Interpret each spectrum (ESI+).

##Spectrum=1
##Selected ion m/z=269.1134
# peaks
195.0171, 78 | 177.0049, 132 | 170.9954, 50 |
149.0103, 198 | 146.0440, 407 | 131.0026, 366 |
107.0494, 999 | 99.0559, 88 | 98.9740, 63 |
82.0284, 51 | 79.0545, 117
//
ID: Assigned ions: 146.0440 C5H8NO4+, 107.0494 C7H7O+. Tentative composition C12H17N2O5+. (p = 0.72). RT = 49 s

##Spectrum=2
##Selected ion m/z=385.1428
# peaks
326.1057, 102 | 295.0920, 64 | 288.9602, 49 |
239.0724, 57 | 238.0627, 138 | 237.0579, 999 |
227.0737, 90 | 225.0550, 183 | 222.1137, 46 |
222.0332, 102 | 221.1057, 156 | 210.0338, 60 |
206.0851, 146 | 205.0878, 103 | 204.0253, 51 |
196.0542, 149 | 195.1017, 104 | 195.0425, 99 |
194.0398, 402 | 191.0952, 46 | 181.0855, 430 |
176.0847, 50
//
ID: Fragments: 237.0579 C12H13O3S+, 225.0550 C14H9O3+, 206.0851 C8H16NO3S+, 181.0855 C10H13O3+. Tentative composition C17H25N2O6S+. (p = 0.72). RT = 173 s

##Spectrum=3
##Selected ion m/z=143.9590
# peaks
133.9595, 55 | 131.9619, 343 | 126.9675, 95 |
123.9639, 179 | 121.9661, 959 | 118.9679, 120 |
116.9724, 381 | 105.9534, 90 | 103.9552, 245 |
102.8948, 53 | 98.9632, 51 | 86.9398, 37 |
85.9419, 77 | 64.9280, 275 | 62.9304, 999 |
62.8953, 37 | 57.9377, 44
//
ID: Reads as inorganic or metal-containing ion. (p = 0.80). RT = 793 s

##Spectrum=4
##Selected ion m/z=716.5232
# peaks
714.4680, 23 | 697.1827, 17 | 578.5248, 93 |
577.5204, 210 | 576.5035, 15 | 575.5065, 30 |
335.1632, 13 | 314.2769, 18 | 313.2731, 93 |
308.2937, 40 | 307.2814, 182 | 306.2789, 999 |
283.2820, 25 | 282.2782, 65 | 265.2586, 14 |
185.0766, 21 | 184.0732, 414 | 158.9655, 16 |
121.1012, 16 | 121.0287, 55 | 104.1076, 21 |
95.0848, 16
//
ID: Peaks explained: 577.5204 C37H69O4+, 313.2731 C19H37O3+, 306.2789 C20H36NO+, 282.2782 C18H36NO+, 184.0732 C5H15NO4P+, 121.0287 C7H5O2+. Tentatively LNAPE 16:0/N-18:2, CCCCCC=CCC=CCCCCCCCC(=O)NCCOP(=O)(O)OCC(O)COC(=O)CCCCCCCCCCCCCCC or a related isomer (C39H74NO8P, [M+H]+). Likely class: Glycerophospholipids. (p = 0.67). RT = 492 s.
Chance of each structure for C39H74NO8P [M+H]+: 0.67 LNAPE 16:0/N-18:2, CCCCCC=CCC=CCCCCCCCC(=O)NCCOP(=O)(O)OCC(O)COC(=O)CCCCCCCCCCCCCCC; 0.08 CCCCCC=CCC=CCCCCCCCC(=O)NCCOP(=O)(O)OCC(COCCCCCCCCCCCCCC)OC(C)=O; 0.04 CCCCCC=CCC=CCCCCCCCC(=O)NCCOP(=O)(O)OCC(COCCCCCCCCCCC(C)C)OC(=O)CC; 0.21 none of these

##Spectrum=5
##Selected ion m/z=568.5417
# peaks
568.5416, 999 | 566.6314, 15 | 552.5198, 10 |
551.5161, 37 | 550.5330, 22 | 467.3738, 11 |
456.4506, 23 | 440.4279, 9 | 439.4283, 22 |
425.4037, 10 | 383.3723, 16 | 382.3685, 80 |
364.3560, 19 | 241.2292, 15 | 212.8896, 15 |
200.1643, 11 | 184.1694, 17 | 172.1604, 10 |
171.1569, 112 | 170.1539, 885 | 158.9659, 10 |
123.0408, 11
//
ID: Formula candidates: C34H70N3O3+, score 0.90. If right, neutral C34H69N3O3, [M+H]+. Under C34H70N3O3+: fragments: 551.5161 C34H67N2O3+, 382.3685 C24H48NO2+, 170.1539 C10H20NO+. RT = 542 s

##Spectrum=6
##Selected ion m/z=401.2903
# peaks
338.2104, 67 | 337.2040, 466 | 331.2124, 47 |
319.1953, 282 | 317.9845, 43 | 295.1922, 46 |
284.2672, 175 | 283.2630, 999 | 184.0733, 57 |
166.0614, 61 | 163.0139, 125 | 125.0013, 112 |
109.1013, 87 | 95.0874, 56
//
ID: Tentative composition C22H41O6+. A better scan would help confirm this. Some main peaks are unassigned, so the spectrum may be mixed. RT = 450 s

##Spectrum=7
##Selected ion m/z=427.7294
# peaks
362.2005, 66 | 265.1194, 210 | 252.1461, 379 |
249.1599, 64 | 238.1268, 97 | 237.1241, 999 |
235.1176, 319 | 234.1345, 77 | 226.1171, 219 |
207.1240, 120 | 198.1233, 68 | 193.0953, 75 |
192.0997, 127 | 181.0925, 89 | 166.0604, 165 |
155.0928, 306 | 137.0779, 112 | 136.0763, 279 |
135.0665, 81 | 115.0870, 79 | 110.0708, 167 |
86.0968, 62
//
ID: Low-mass fragments fit 155.0928 C6H11N4O+, 136.0763 C8H10NO+, 110.0708 C5H8N3+. RT = 198 s

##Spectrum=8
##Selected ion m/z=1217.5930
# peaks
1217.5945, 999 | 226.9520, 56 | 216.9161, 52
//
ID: Tentative composition C59H93O26+. Another ion of the same compound would help confirm this. RT = 283 s

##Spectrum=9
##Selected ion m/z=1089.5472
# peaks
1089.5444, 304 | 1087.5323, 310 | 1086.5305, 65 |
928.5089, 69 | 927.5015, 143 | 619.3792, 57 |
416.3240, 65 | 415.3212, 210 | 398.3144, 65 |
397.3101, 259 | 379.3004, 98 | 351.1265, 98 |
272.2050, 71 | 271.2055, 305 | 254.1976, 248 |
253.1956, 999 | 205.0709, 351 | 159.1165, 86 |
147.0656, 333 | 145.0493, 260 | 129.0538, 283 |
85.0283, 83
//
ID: Fragments: 253.1956 C19H25+, 205.0709 C8H13O6+. Tentatively CC(=O)OCC1OC(OC2C(O)C(CO)OC(OC3CCC4(C)C(=CCC5C4CCC4(C)C5CC5OC(O)(CCC(C)COC6OC(C)C(O)C(O)C6O)C(C)C54)C3)C2O)C(O)C(OC2OC(CO)C(O)C(O)C2O)C1O or a related isomer (C53H86O24, [M+H-H2O]+). (p = 0.51). RT = 274 s

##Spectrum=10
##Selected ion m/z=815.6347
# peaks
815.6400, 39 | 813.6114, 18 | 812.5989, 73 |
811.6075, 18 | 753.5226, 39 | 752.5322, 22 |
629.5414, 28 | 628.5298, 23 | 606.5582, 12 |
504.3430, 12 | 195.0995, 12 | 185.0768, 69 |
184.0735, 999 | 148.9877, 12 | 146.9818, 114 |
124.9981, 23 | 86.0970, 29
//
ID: Ion formula C46H89NO8P+; adduct and structure open. Likely class: Glycerophospholipids. What was isolated is the M+1 isotope of that ion. (p = 0.91). RT = 594 s

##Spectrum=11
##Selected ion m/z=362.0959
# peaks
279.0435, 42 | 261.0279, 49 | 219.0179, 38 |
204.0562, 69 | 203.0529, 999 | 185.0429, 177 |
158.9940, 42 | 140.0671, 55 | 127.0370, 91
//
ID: Formula candidates: C14H17N3NaO7+, score 0.22. RT = 50 s

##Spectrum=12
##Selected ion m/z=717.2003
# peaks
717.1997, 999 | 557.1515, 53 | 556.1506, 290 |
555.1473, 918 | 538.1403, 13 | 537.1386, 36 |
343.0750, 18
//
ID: Tentatively helonioside A, COc1cc(C=CC(=O)OCC2OC(CO)(OC3OC(CO)C(O)C(O)C3O)C(OC(=O)C=Cc3ccc(O)c(OC)c3)C2O)ccc1O or a related isomer (C32H38O17, [M+Na]+). (p = 0.62). RT = 242 s

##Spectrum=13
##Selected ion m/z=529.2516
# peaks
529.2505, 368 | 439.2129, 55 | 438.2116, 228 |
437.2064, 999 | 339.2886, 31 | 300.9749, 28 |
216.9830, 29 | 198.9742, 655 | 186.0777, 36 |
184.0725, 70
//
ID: Formula candidates: C26H38N2NaO8+, score 0.28. RT = 432 s

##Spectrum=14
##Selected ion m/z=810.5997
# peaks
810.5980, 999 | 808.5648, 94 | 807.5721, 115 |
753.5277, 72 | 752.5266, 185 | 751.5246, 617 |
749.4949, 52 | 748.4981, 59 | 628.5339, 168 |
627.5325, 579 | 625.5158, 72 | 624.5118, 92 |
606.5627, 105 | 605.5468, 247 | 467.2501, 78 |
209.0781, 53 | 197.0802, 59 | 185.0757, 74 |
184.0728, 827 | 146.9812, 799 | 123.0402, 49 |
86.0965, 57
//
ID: Lipid PC 38:4 (C46H84NO8P, [M+H]+); chains and positions are not fixed. A better scan would help confirm this. (p = 0.92). RT = 633 s

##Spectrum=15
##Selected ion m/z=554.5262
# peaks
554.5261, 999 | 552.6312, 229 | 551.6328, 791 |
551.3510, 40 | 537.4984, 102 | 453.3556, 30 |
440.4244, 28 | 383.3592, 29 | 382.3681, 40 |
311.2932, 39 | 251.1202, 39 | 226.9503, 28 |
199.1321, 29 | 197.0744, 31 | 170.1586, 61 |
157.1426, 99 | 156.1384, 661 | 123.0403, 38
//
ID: Mass differences fit NH3 to 537.4984. Low-mass fragments fit 156.1384 C9H18NO+. RT = 525 s

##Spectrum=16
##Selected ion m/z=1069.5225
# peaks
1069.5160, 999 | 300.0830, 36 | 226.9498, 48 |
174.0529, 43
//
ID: Tentative composition C51H82NaO22+. A better scan would help confirm this. (p = 0.82). RT = 309 s.
Chance of each structure for C51H82O22 [M+Na]+: 0.25 Zingiberen newsaponin, CC1CCC2(OC1)OC1CC3C4CC=C5CC(OC6OC(CO)C(OC7OC(CO)C(O)C(OC8OC(CO)C(O)C(O)C8O)C7O)C(O)C6OC6OC(C)C(O)C(O)C6O)CCC5(C)C4CCC3(C)C1C2C; 0.06 Melongoside K, CC1CCC2(OC1)OC1CC3C4CC=C5CC(OC6OC(CO)C(O)C(OC7OC(C)C(O)C(O)C7O)C6OC6OC(CO)C(OC7OC(CO)C(O)C(O)C7O)C(O)C6O)CCC5(C)C4CCC3(C)C1C2C; 0.04 Graecunin E, CC1CCC2(OC1)OC1CC3C4CC=C5CC(OC6OC(COC7OC(C)C(O)C(O)C7OC7OC(CO)C(OC8OC(CO)C(O)C(O)C8O)C(O)C7O)C(O)C(O)C6O)CCC5(C)C4CCC3(C)C1C2C; 0.03 Aculeatiside A, CC1OC(OC2C(CO)OC(OC3CCC4(C)C(=CCC5C4CCC4(C)C5CC5OC6(CCC(C)(COC7OC(CO)C(O)C(O)C7O)O6)C(C)C54)C3)C(OC3OC(C)C(O)C(O)C3O)C2O)C(O)C(O)C1O; 0.62 none of these

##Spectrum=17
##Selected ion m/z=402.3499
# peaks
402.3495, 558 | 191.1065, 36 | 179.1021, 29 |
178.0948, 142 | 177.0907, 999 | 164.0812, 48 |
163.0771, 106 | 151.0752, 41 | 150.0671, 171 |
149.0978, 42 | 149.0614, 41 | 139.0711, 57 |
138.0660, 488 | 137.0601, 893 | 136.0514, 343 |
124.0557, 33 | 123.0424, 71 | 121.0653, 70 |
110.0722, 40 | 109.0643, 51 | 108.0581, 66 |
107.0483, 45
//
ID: Low-mass fragments fit 138.0660 C6H8N3O+, 137.0601 C8H9O2+, 121.0653 C8H9O+. RT = 641 s

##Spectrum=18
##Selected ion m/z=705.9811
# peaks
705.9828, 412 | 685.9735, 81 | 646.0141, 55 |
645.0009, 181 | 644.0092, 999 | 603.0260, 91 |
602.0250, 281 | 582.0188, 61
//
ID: No confident match or formula. RT = 142 s

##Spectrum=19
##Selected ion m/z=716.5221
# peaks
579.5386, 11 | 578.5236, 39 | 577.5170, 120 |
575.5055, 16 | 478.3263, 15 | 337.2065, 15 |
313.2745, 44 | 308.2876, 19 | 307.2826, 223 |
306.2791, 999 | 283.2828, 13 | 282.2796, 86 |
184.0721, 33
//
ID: Tentatively LNAPE 16:0/N-18:2, CCCCCC=CCC=CCCCCCCCC(=O)NCCOP(=O)(O)OCC(O)COC(=O)CCCCCCCCCCCCCCC or a related isomer (C39H74NO8P, [M+H]+). Likely class: Glycerophospholipids. (p = 0.69). RT = 521 s.
Chance of each structure for C39H74NO8P [M+H]+: 0.69 LNAPE 16:0/N-18:2, CCCCCC=CCC=CCCCCCCCC(=O)NCCOP(=O)(O)OCC(O)COC(=O)CCCCCCCCCCCCCCC; 0.08 CCCCCC=CCC=CCCCCCCCC(=O)NCCOP(=O)(O)OCC(COCCCCCCCCCCCCCC)OC(C)=O; 0.04 CCCCCC=CCC=CCCCCCCCC(=O)NCCOP(=O)(O)OCC(COCCCCCCCCCCC(C)C)OC(=O)CC; 0.19 none of these

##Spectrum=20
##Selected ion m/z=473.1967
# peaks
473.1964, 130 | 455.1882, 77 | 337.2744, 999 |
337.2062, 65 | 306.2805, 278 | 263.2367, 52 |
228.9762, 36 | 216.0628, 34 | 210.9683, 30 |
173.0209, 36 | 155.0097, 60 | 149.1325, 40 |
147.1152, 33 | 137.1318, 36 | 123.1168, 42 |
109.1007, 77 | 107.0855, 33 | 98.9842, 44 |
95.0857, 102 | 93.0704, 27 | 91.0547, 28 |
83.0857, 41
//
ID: Low-mass fragments fit 109.1007 C8H13+, 95.0857 C7H11+. RT = 409 s

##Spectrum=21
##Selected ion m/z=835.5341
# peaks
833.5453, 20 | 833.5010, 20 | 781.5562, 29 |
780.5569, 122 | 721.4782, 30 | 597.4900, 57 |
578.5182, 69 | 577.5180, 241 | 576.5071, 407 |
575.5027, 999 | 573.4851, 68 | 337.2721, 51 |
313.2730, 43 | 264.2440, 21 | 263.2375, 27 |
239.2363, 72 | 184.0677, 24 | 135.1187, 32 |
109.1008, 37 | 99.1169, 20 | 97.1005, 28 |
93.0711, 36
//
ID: Assigned ions: 577.5180 C37H69O4+, 575.5027 C37H67O4+, 573.4851 C37H65O4+, 313.2730 C19H37O3+, 239.2363 C16H31O+. Tentatively the lipid PI 34:2 (C43H79O13P, [M+H]+). (p = 0.62). RT = 556 s

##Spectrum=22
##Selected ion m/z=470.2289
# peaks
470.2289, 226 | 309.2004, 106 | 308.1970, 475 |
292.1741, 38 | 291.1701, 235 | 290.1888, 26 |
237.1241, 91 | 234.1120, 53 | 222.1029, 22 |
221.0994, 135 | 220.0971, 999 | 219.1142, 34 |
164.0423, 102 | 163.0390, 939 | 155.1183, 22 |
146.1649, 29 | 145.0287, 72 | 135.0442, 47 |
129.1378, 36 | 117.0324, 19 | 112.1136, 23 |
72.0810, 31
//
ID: Tentatively NCCCN(CCCCNC(=O)C=Cc1ccc(O)c(O)c1)C(=O)C=Cc1ccc(O)c(O)c1 or a related isomer (C25H31N3O6, [M+H]+). (p = 0.52). RT = 215 s.
Chance of each structure for C25H31N3O6 [M+H]+: 0.30 Di-caffeoyl-spermidine, O=C(C=Cc1ccc(O)c(O)c1)NCCCCNCCCNC(=O)C=Cc1ccc(O)c(O)c1; 0.11 NCCCCN(CCCNC(=O)C=Cc1ccc(O)c(O)c1)C(=O)C=Cc1ccc(O)c(O)c1; 0.06 NCCCN(CCCCNC(=O)C=Cc1ccc(O)c(O)c1)C(=O)C=Cc1ccc(O)c(O)c1; 0.53 none of these

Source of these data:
Source given for the study: food metagenome
Acquired on: maXis
Preparation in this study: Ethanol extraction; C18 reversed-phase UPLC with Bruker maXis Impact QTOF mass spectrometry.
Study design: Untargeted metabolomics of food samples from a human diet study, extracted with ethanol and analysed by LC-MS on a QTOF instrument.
Sample: extract: ethanol; method: C18 RP-UPLC, Bruker maXis Impact QTOF; material: food
Title: ONR - Human Diet - QTOF
